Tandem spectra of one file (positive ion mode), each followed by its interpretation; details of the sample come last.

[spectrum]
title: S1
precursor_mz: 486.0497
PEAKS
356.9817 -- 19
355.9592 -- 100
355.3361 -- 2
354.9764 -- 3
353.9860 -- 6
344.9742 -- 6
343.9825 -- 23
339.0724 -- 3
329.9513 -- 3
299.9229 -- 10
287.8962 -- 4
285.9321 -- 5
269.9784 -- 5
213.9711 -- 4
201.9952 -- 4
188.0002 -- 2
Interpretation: Likely inorganic or metal-containing ion. RT = 162 s

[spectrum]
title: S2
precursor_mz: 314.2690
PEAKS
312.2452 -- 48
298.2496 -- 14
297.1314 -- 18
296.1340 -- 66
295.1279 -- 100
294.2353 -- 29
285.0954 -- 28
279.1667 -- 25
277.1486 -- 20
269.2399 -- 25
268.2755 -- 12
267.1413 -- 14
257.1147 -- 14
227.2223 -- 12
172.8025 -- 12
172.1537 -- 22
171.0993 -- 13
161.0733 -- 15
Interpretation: Best ion formula, uncertain: C18H36NO3+. Much of the strong signal is not assigned to this ion. RT = 471 s

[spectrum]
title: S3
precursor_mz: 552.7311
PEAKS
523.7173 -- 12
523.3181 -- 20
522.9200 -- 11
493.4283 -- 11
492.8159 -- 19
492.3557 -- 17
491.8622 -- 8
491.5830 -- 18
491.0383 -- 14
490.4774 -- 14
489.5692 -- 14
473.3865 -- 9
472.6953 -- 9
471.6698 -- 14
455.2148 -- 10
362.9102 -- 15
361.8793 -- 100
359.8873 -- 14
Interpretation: Likely inorganic or metal-containing ion. RT = 1113 s

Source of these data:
Species: Fungi
Mass spectrometer: amaZon X
Preparation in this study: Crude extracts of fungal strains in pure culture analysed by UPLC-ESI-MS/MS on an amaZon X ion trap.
Method: UPLC-ESI-MS/MS, amaZon X
Setting: root endosphere isolate
Material: crude extract of pure fungal culture
Project: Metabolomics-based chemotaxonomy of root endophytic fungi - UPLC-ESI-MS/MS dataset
